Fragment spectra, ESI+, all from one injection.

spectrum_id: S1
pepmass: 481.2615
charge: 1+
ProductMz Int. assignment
481.262 100 C20H42NaO11+ (precursor)
177.112 2
165.093 1
137.060 3 C8H9O2+
133.086 7
131.070 1 C6H11O3+
125.098 1
109.065 1 C7H9O+
103.039 1 C4H7O3+
102.068 1
101.061 1
99.044 1 C5H7O2+
95.050 1 C6H7O+
89.060 13 C4H9O2+
87.051 1
87.045 3
86.061 1
80.056 1
$$$$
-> Tentatively decaethylene glycol, OCCOCCOCCOCCOCCOCCOCCOCCOCCOCCO (C20H42O11, [M+Na]+). Estimated probability 0.59. tR 181 s.
Chance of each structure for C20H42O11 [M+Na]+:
decaethylene glycol, OCCOCCOCCOCCOCCOCCOCCOCCOCCOCCO 0.59
other 0.41

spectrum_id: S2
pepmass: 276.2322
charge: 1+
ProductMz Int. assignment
276.232 100 C18H30NO+ (precursor)
232.169 17 C15H22NO+
185.173 3
184.170 24 C11H22NO+
135.044 2
120.081 2 C8H10N+
92.058 4
91.055 46 C7H7+
$$$$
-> Likely formula C18H30NO ([M]+, ion C18H30NO+). Estimated probability 0.87. tR 187 s.
Chance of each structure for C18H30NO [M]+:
CC(=O)CCCCCCC[N+](C)(C)Cc1ccccc1 (in silico) 0.22
other 0.78

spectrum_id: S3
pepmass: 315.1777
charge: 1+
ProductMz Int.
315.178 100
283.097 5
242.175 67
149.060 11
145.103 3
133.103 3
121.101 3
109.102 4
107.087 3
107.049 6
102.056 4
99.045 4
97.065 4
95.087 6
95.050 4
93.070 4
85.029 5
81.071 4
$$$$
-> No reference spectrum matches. Formula: undetermined. Low-mass fragments fit 109.102 C8H13+, 107.049 C7H7O+, 99.045 C5H7O2+, 97.065 C6H9O+, 95.050 C6H7O+, 93.070 C7H9+, 85.029 C4H5O2+, 81.071 C6H9+. tR 212 s.

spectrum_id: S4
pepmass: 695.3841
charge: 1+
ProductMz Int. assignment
695.382 100 C31H60NaO15+ (precursor)
507.280 2
221.138 1 C10H21O5+
177.112 5
133.086 18
131.070 1 C6H11O3+
124.081 1
102.068 3
101.060 2 C5H9O2+
90.064 1
89.060 32 C4H9O2+
87.045 8 C4H7O2+
80.055 3
$$$$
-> Tentative composition C31H60NaO15+. Another ion of the same compound would help confirm this. Estimated probability 0.61. tR 214 s.

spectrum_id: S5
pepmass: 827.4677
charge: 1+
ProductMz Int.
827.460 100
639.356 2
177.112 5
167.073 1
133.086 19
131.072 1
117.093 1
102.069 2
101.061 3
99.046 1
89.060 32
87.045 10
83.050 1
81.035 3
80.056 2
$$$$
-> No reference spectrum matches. Formula: undetermined. Low-mass fragments fit 89.060 C4H9O2+, 87.045 C4H7O2+. Often a marker: 89.060 (polyethylene glycol unit); isomers are possible. tR 219 s.

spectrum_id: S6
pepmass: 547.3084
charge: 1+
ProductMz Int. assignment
547.308 100 C25H48NaO11+ (precursor)
221.139 5 C10H21O5+
177.112 19
134.089 4
133.086 53
131.070 4 C6H11O3+
124.081 8
102.068 14
90.063 4
89.060 89 C4H9O2+
87.045 20 C4H7O2+
80.055 12
$$$$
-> Tentative composition C25H48NaO11+. Another ion of the same compound would help confirm this. Estimated probability 0.72. tR 222 s.

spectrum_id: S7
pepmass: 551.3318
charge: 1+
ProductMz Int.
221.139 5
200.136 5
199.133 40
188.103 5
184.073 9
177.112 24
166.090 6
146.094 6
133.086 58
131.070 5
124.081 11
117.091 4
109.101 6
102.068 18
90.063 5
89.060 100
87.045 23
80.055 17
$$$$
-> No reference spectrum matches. Formula candidates: C29H47N2O8+ (78% of fragment height). Low-mass fragments fit 109.101 C8H13+, 89.060 C4H9O2+, 87.045 C4H7O2+. Often a marker: 89.060 (polyethylene glycol unit); isomers are possible. tR 223 s.

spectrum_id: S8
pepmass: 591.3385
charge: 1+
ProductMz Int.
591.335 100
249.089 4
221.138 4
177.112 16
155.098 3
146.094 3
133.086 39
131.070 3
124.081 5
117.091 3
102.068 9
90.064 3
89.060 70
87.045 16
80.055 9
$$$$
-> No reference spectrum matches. Formula: undetermined. Low-mass fragments fit 89.060 C4H9O2+, 87.045 C4H7O2+. Often a marker: 89.060 (polyethylene glycol unit); isomers are possible. tR 224 s.

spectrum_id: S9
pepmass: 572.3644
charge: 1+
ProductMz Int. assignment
283.175 4 C12H27O7+
230.146 5
229.143 30 C12H21O4+
221.138 6 C10H21O5+
188.103 4
177.112 22
166.090 5
146.094 6
144.077 4
133.086 62
131.070 4 C6H11O3+
124.081 11
117.091 5 C6H13O2+
102.068 17
90.063 5
89.060 100 C4H9O2+
87.045 23 C4H7O2+
80.055 13
$$$$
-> Tentatively O=C(CCCCCCCCC(=O)OCCOCCOCCOCCO)OCCOCCOCCOCCO (C26H50O12, [M+NH4]+). A better scan would help confirm this. Estimated probability 0.61. tR 224 s.
Chance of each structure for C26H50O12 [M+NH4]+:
O=C(CCCCCCCCC(=O)OCCOCCOCCOCCO)OCCOCCOCCOCCO 0.61
other 0.39

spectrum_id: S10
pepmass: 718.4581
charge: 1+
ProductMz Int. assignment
215.127 4 C11H19O4+
200.136 14
199.133 100 C11H19O3+
177.112 13
157.086 5 C8H13O3+
133.086 38
124.081 4
109.101 8 C8H13+
102.068 7
89.060 60 C4H9O2+
87.045 15 C4H7O2+
80.055 5
$$$$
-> Likely formula C33H64O15 ([M+NH4]+, ion C33H68NO15+). Estimated probability 0.71. tR 230 s.

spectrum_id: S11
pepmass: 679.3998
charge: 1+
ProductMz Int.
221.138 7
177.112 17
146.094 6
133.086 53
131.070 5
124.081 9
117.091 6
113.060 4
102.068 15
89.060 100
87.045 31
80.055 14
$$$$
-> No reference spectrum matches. Formula: undetermined. Low-mass fragments fit 117.091 C6H13O2+, 89.060 C4H9O2+, 87.045 C4H7O2+. Often a marker: 89.060 (polyethylene glycol unit); isomers are possible. tR 230 s.

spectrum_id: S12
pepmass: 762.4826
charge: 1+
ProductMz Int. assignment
278.190 7 C20H24N+
215.127 11 C11H19O4+
200.136 13
199.133 100 C11H19O3+
177.112 11
133.086 33
109.101 8 C8H13+
89.060 55 C4H9O2+
87.045 13 C4H7O2+
$$$$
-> Tentative composition C35H72NO16+. Estimated probability 0.57. tR 232 s.

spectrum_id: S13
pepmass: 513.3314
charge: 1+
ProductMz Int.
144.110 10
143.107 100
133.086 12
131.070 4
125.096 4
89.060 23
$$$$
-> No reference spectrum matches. Formula: undetermined. Low-mass fragments fit 143.107 C8H15O2+, 89.060 C4H9O2+. Often a marker: 89.060 (polyethylene glycol unit); isomers are possible. tR 235 s.

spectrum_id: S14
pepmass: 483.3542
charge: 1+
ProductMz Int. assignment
447.347 8
291.233 9
273.221 29
256.218 8
255.210 52 C19H27+
233.175 9 C12H25O4+
175.133 32 C9H19O3+
141.129 10
141.018 11 C6H5O4+
133.086 14
125.096 7 C8H13O+
123.043 17 C7H7O2+
118.095 8
117.091 100 C6H13O2+
115.076 13 C6H11O2+
99.082 9
99.044 9 C5H7O2+
89.060 17 C4H9O2+
$$$$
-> Tentatively PPG (8), CC(O)COC(C)COC(C)COC(C)COC(C)COC(C)COC(C)COC(C)CO (C24H50O9, [M+H]+). Class: Organooxygen compounds. A better scan would help confirm this. Estimated probability 0.56. tR 236 s.
Chance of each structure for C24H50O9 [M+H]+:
PPG (8), CC(O)COC(C)COC(C)COC(C)COC(C)COC(C)COC(C)COC(C)CO 0.56
OCCCOCCCOCCCOCCCOCCCOCCCOCCCOCCCO 0.03
other 0.41

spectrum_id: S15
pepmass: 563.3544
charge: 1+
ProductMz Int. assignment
563.354 100 C30H52NaO8+ (precursor)
387.237 14
245.138 9 C12H21O5+
227.127 9 C12H19O4+
189.112 10 C9H17O4+
177.112 13
141.091 9 C8H13O2+
133.086 47
125.096 19 C8H13O+
123.081 6 C8H11O+
109.065 6 C7H9O+
107.086 8 C8H11+
99.044 6 C5H7O2+
97.102 12 C7H13+
97.065 7 C6H9O+
95.086 7 C7H11+
89.060 69
87.045 12 C4H7O2+
$$$$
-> Tentative composition C30H52NaO8+. Another ion of the same compound would help confirm this. Estimated probability 0.51. tR 246 s.

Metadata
Organism: Homo sapiens
MS platform: Q Exactive
Preparation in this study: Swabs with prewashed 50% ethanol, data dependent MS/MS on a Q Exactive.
Run details: extract: 50% ethanol swab; material: skin or object surface swab
Study: MS Group 4 Person 4.1 through 4.4
Repository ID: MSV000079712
